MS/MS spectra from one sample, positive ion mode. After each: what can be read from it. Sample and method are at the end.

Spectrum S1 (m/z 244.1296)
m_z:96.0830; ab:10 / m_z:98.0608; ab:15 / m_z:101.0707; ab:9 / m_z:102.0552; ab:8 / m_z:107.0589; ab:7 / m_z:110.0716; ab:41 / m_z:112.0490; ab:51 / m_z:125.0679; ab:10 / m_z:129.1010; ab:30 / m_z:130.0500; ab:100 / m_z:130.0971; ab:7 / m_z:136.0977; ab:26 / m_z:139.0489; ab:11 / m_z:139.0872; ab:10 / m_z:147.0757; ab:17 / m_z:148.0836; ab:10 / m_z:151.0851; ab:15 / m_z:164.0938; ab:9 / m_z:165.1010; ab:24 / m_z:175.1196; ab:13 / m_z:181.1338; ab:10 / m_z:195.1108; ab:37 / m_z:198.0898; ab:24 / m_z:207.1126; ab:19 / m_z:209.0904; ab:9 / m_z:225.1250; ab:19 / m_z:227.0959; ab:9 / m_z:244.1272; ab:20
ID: Likely Pro-Gln, NC(=O)CCC(NC(=O)C1CCCN1)C(=O)O or a close isomer (C10H17N3O4, [M+H]+). Likely class: Carboxylic acids and derivatives. A better scan would help confirm this. RT 62 s.
Peak formulas, by exact mass: 101.0707: C4H9N2O+; 102.0552: C4H8NO2+; 110.0716: C5H8N3+; 112.0490: C4H6N3O+; 129.1010: C6H13N2O+; 130.0500: C5H8NO3+; 130.0971: C5H12N3O+; 139.0489: C6H7N2O2+; 147.0757: C5H11N2O3+; 151.0851: C8H11N2O+; 165.1010: C9H13N2O+; 209.0904: C10H13N2O3+; 244.1272: C10H18N3O4+ (precursor)
Structure candidates for C10H17N3O4 [M+H]+, most likely first: Pro-Gln, NC(=O)CCC(NC(=O)C1CCCN1)C(=O)O 0.37; something else 0.63

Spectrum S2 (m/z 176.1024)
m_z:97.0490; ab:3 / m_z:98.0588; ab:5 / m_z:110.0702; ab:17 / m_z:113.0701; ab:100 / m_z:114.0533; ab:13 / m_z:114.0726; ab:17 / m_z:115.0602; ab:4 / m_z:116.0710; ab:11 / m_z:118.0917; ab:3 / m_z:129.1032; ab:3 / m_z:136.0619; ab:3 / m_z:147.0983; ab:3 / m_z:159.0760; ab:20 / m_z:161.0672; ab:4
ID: Tentative composition C6H14N3O3+. Another ion of the same compound would help confirm this. RT 65 s.
Peak formulas, by exact mass: 98.0588: C5H8NO+; 110.0702: C5H8N3+; 113.0701: C5H9N2O+; 116.0710: C5H10NO2+; 159.0760: C6H11N2O3+

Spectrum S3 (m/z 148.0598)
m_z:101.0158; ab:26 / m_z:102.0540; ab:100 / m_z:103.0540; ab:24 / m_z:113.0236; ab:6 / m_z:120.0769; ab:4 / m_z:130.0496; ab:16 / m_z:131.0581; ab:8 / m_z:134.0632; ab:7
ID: [M+H]+ of C5H9NO4; best candidate, uncertain: glutamic acid, NC(CCC(=O)O)C(=O)O. RT 68 s.
Peak formulas, by exact mass: 102.0540: C4H8NO2+; 113.0236: C5H5O3+; 130.0496: C5H8NO3+
Structure candidates for C5H9NO4 [M+H]+, most likely first: glutamic acid, NC(CCC(=O)O)C(=O)O 0.56; threo-beta-Methylaspartic acid, CC(C(=O)O)C(N)C(=O)O 0.18; 5-Hydroxy-4-oxo-norvaline, NC(CC(=O)CO)C(=O)O 0.05; something else 0.21

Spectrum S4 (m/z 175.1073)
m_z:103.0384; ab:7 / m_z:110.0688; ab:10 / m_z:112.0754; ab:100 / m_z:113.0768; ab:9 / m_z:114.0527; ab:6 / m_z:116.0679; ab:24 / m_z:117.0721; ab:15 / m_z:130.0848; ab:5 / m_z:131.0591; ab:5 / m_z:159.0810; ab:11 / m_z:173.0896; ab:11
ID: Tentative composition C7H15N2O3+. A better scan would help confirm this. RT 68 s.
Peak formulas, by exact mass: 103.0384: C4H7O3+; 112.0754: C6H10NO+; 130.0848: C6H12NO2+

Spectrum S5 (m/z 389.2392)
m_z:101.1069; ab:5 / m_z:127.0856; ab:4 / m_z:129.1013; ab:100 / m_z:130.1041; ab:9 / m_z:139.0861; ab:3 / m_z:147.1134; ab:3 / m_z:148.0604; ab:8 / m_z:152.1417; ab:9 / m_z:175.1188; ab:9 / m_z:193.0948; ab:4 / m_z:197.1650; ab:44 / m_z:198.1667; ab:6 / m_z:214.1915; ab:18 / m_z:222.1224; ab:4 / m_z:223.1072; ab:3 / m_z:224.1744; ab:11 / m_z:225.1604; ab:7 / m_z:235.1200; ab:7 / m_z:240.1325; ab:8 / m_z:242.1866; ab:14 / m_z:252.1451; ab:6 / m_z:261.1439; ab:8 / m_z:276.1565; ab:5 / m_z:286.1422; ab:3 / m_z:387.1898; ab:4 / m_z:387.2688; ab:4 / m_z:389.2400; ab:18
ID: Tentatively Lys-Ile-Glu, CCC(C)C(NC(=O)C(N)CCCCN)C(=O)NC(CCC(=O)O)C(=O)O or a related isomer (C17H32N4O6, [M+H]+). Likely class: Polypeptides. RT 70 s.
Peak formulas, by exact mass: 101.1069: C5H13N2+; 129.1013: C6H13N2O+; 148.0604: C5H10NO4+; 152.1417: C10H18N+; 175.1188: C6H15N4O2+; 224.1744: C12H22N3O+; 240.1325: C11H18N3O3+; 261.1439: C11H21N2O5+; 389.2400: C17H33N4O6+ (precursor)
Structure candidates for C17H32N4O6 [M+H]+, most likely first: Lys-Leu-Glu, CC(C)CC(NC(=O)C(N)CCCCN)C(=O)NC(CCC(=O)O)C(=O)O 0.08; Lys-Ile-Glu, CCC(C)C(NC(=O)C(N)CCCCN)C(=O)NC(CCC(=O)O)C(=O)O 0.06; something else 0.86

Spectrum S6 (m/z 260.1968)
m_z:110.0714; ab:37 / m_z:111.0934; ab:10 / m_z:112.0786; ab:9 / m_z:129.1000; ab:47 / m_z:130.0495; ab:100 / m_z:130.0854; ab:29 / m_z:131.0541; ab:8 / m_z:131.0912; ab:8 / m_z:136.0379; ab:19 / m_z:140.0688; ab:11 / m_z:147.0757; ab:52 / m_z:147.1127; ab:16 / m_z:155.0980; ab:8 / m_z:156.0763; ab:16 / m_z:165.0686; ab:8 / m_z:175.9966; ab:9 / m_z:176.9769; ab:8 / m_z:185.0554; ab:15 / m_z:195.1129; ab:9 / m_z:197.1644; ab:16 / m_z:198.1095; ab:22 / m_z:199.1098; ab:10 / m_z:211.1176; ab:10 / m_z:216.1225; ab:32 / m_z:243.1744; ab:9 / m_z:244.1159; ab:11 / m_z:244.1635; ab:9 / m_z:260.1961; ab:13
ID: Tentative composition C12H26N3O3+. A better scan would help confirm this. RT 73 s.
Peak formulas, by exact mass: 110.0714: C5H8N3+; 130.0495: C5H8NO3+; 130.0854: C6H12NO2+; 136.0379: C7H6NO2+; 147.0757: C5H11N2O3+; 147.1127: C6H15N2O2+; 197.1644: C11H21N2O+; 244.1635: C11H22N3O3+; 260.1961: C12H26N3O3+ (precursor)

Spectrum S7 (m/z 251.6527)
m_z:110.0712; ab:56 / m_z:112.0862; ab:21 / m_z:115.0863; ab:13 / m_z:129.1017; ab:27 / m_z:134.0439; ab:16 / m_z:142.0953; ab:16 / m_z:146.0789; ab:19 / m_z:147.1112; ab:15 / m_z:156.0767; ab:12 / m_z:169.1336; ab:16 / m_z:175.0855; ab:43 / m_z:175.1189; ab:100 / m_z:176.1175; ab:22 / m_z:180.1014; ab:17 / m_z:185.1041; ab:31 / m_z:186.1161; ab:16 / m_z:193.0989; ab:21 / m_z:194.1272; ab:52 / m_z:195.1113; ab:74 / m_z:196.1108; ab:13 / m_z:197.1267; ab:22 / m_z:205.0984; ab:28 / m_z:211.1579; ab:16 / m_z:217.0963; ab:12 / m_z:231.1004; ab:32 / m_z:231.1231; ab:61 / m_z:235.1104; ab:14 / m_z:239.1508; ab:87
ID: No annotation. RT 74 s.

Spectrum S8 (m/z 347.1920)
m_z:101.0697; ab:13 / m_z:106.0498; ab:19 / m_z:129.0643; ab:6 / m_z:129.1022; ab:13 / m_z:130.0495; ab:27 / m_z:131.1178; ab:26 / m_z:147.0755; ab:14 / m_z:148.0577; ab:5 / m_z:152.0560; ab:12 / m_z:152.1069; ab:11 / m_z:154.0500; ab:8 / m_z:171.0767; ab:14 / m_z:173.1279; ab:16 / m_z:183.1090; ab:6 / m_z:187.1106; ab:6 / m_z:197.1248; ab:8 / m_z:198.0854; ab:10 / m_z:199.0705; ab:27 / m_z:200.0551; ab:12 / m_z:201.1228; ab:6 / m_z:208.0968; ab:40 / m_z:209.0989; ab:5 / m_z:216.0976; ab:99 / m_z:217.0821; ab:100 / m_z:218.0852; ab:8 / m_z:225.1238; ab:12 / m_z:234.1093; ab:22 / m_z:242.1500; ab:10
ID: Likely formula C14H26N4O6 ([M+H]+, ion C14H27N4O6+). Likely class: Polypeptides. RT 76 s.
Peak formulas, by exact mass: 101.0697: C4H9N2O+; 106.0498: C3H8NO3+; 129.0643: C5H9N2O2+; 129.1022: C6H13N2O+; 130.0495: C5H8NO3+; 131.1178: C6H15N2O+; 147.0755: C5H11N2O3+; 152.1069: C9H14NO+; 154.0500: C7H8NO3+; 173.1279: C8H17N2O2+; 199.0705: C8H11N2O4+; 200.0551: C8H10NO5+; 201.1228: C9H17N2O3+; 208.0968: C11H14NO3+; 216.0976: C8H14N3O4+
Structure candidates for C14H26N4O6 [M+H]+, most likely first: Ile-Gln-Ser, CCC(C)C(N)C(=O)NC(CCC(N)=O)C(=O)NC(CO)C(=O)O 0.09; Leu-Gln-Ser, CC(C)CC(N)C(=O)NC(CCC(N)=O)C(=O)NC(CO)C(=O)O 0.06; something else 0.85

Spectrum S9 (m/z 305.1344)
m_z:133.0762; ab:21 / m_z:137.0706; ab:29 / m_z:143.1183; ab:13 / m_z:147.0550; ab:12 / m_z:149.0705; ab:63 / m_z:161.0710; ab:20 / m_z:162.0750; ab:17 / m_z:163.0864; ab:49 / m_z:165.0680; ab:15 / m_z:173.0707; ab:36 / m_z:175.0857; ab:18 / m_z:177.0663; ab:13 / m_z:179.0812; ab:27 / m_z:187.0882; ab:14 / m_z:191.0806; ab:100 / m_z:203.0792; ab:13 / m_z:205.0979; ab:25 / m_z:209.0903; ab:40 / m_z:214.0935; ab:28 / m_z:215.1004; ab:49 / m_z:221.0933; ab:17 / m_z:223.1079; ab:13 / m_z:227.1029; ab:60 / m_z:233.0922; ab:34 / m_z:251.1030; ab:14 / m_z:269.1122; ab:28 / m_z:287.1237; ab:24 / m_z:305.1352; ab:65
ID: Losses from the precursor: H2O to 287.1237, 2 H2O to 269.1122, 3 H2O to 251.1030. Fragments with one fitting formula: 137.0706 C7H9N2O+. RT 76 s.

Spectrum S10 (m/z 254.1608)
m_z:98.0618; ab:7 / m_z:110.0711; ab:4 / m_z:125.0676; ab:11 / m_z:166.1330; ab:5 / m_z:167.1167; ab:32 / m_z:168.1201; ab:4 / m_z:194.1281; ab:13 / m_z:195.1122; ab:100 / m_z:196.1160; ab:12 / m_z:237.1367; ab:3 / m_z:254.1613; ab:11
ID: Tentatively Verpacamide A, NC(N)=NCCCC1NC(=O)C2CCCN2C1=O or a related isomer (C11H19N5O2, [M+H]+). Likely class: Carboxylic acids and derivatives. RT 78 s.
Peak formulas, by exact mass: 166.1330: C9H16N3+; 167.1167: C9H15N2O+; 194.1281: C10H16N3O+; 195.1122: C10H15N2O2+; 254.1613: C11H20N5O2+ (precursor)
Structure candidates for C11H19N5O2 [M+H]+, most likely first: Verpacamide A, NC(N)=NCCCC1NC(=O)C2CCCN2C1=O 0.57; something else 0.43

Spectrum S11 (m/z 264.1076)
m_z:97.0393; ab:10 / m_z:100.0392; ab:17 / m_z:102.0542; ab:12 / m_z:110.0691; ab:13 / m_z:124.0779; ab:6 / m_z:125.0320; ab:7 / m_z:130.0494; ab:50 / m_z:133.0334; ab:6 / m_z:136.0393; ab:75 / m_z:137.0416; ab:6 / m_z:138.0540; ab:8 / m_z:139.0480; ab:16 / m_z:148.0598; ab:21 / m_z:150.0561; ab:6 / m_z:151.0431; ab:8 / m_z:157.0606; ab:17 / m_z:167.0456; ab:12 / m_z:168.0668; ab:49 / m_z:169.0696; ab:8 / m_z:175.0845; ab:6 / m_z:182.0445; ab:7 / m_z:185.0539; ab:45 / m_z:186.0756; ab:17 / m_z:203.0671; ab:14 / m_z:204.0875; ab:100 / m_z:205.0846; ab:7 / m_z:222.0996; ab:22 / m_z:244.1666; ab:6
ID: The ion is C10H18NO7+. A better scan would help confirm this. RT 83 s.

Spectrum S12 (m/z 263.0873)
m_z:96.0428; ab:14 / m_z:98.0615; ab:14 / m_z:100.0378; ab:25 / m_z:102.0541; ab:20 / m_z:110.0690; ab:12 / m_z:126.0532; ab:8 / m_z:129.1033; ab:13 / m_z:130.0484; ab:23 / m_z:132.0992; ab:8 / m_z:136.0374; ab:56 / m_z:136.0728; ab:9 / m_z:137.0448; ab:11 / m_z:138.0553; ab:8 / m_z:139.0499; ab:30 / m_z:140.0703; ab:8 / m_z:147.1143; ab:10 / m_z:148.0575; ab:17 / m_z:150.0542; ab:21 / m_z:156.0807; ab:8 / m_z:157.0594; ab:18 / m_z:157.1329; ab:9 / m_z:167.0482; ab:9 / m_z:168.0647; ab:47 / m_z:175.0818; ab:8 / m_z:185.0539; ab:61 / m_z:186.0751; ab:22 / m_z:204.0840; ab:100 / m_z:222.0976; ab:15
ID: Fragments with one fitting formula: 157.0594 C6H9N2O3+, 139.0499 C6H7N2O2+, 102.0541 C4H8NO2+. RT 84 s.

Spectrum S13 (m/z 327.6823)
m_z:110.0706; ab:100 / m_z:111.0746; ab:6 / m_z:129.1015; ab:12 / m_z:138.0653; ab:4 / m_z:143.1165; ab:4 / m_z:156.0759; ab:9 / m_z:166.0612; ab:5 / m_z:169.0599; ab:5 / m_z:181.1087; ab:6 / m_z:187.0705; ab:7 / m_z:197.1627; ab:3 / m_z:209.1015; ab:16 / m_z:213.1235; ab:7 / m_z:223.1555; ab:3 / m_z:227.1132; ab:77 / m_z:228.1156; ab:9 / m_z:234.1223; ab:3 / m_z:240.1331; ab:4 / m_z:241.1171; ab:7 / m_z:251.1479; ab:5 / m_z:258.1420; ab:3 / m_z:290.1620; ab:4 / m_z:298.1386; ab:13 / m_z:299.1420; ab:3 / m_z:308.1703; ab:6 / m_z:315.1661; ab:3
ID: Fragments with one fitting formula: 110.0706 C5H8N3+. RT 95 s.

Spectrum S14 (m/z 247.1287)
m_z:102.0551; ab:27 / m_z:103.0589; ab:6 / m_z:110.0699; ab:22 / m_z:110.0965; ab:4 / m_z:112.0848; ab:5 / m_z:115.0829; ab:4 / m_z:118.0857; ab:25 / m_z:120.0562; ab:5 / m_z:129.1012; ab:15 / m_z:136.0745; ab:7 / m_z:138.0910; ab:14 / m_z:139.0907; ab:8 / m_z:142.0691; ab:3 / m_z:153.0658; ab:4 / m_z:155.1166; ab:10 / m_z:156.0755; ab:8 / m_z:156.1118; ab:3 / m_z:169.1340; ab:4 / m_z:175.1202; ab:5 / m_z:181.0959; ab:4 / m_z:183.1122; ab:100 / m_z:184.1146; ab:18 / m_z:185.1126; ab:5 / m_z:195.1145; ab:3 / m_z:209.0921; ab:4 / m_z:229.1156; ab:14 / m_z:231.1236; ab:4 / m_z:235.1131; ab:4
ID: Tentatively H-glu-val-oh, CC(C)C(NC(=O)C(N)CCC(=O)O)C(=O)O or a related isomer (C10H18N2O5, [M+H]+). Likely class: Carboxylic acids and derivatives. RT 95 s.
Peak formulas, by exact mass: 102.0551: C4H8NO2+; 110.0965: C7H12N+; 118.0857: C5H12NO2+; 129.1012: C6H13N2O+; 136.0745: C8H10NO+; 138.0910: C8H12NO+; 155.1166: C8H15N2O+; 183.1122: C9H15N2O2+
Structure candidates for C10H18N2O5 [M+H]+, most likely first: H-glu-val-oh, CC(C)C(NC(=O)C(N)CCC(=O)O)C(=O)O 0.60; something else 0.40

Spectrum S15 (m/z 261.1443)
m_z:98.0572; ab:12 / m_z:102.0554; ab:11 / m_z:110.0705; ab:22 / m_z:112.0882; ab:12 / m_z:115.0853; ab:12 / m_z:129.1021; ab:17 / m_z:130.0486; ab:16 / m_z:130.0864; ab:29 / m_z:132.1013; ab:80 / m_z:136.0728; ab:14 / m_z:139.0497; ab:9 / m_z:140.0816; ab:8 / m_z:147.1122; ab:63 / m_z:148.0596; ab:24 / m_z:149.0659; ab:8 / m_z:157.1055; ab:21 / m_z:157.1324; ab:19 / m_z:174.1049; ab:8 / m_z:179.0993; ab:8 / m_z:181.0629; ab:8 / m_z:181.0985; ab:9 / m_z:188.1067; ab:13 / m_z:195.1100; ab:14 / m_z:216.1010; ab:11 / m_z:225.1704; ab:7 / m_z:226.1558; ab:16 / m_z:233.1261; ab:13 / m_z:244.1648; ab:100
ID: Likely formula C11H20N2O5 ([M+H]+, ion C11H21N2O5+). RT 97 s.
Peak formulas, by exact mass: 102.0554: C4H8NO2+; 115.0853: C5H11N2O+; 129.1021: C6H13N2O+; 130.0486: C5H8NO3+; 130.0864: C6H12NO2+; 132.1013: C6H14NO2+; 139.0497: C6H7N2O2+; 147.1122: C6H15N2O2+; 148.0596: C5H10NO4+; 157.1324: C8H17N2O+

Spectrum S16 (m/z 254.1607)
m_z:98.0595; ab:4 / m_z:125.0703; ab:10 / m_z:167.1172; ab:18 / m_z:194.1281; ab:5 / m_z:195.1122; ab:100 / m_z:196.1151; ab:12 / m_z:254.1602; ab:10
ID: Tentatively Verpacamide A, NC(N)=NCCCC1NC(=O)C2CCCN2C1=O or a related isomer (C11H19N5O2, [M+H]+). Likely class: Carboxylic acids and derivatives. RT 99 s.
Peak formulas, by exact mass: 98.0595: C5H8NO+; 125.0703: C6H9N2O+; 167.1172: C9H15N2O+; 194.1281: C10H16N3O+; 195.1122: C10H15N2O2+; 254.1602: C11H20N5O2+ (precursor)
Structure candidates for C11H19N5O2 [M+H]+, most likely first: Verpacamide A, NC(N)=NCCCC1NC(=O)C2CCCN2C1=O 0.58; something else 0.42

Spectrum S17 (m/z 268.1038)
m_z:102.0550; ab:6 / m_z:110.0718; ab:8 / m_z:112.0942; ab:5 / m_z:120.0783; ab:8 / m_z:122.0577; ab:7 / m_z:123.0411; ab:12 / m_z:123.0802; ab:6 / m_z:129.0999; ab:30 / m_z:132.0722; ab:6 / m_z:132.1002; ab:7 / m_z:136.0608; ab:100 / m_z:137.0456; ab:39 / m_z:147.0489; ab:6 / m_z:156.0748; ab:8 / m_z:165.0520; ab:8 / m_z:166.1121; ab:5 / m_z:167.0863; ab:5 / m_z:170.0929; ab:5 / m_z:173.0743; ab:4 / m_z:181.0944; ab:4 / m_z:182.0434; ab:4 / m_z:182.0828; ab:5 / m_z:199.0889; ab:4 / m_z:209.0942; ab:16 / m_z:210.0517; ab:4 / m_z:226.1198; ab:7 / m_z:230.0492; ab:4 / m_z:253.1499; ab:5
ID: Tentative composition C10H14N5O4+. RT 100 s.
Peak formulas, by exact mass: 102.0550: C4H8NO2+; 136.0608: C5H6N5+; 137.0456: C5H5N4O+
Structure candidates for C10H13N5O4 [M+H]+, most likely first: Adenosine, Nc1ncnc2c1ncn2C1OC(CO)C(O)C1O 0.25; 2-(hydroxymethyl)-5-(2-imino-1H-purin-9-yl)oxolane-3,4-diol, N=c1nc2c(c[nH]1)ncn2C1OC(CO)C(O)C1O 0.06; 2-(6-aminopurin-9-yl)oxane-3,4,5-triol, Nc1ncnc2c1ncn2C1OCC(O)C(O)C1O 0.04; something else 0.65

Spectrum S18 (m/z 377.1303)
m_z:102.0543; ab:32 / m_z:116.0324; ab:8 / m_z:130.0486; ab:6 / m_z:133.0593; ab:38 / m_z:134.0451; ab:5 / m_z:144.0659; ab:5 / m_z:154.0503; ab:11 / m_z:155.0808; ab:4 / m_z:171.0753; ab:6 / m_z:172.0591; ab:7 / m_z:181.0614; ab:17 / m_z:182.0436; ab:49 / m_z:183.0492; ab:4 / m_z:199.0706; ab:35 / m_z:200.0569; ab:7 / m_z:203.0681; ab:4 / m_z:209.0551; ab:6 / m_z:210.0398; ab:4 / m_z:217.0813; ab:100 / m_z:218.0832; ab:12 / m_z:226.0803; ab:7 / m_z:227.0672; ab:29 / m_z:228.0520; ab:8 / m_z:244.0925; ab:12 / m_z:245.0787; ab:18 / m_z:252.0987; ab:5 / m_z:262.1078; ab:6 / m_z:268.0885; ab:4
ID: Tentatively Asp-Glu-Asn, NC(=O)CC(NC(=O)C(CCC(=O)O)NC(=O)C(N)CC(=O)O)C(=O)O or a related isomer (C13H20N4O9, [M+H]+). RT 103 s.
Peak formulas, by exact mass: 102.0543: C4H8NO2+; 130.0486: C5H8NO3+; 133.0593: C4H9N2O3+; 134.0451: C4H8NO4+; 144.0659: C6H10NO3+; 171.0753: C7H11N2O3+; 172.0591: C7H10NO4+; 182.0436: C8H8NO4+; 199.0706: C8H11N2O4+; 209.0551: C9H9N2O4+; 217.0813: C8H13N2O5+; 226.0803: C9H12N3O4+; 227.0672: C12H9N3O2+•; 244.0925: C9H14N3O5+; 245.0787: C12H11N3O3+•
Structure candidates for C13H20N4O9 [M+H]+, most likely first: Asp-Glu-Asn, NC(=O)CC(NC(=O)C(CCC(=O)O)NC(=O)C(N)CC(=O)O)C(=O)O 0.64; something else 0.36

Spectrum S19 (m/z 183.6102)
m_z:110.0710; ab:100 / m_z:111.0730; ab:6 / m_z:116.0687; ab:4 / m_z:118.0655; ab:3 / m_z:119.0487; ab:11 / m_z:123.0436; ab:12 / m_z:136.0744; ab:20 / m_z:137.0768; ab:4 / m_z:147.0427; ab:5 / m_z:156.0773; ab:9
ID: No confident match or formula. RT 104 s.

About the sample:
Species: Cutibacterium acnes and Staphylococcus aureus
MS platform: maXis
Study design: Cutibacterium acnes and Staphylococcus aureus skin bacteria were grown alone and together in BHI medium under anaerobic conditions for several days. Culture supernatants were profiled by LC-MS/MS to find metabolites changed by coculture, alongside medium and analysis blanks.
This injection: strain: KPA171202 and JE2; medium: BHI broth, anaerobic; material: culture supernatant; treatment: coculture; extract: methanol-water (4:1); time: day 7
Dataset: C.acnes and S.aureus BHI coculture
Accession: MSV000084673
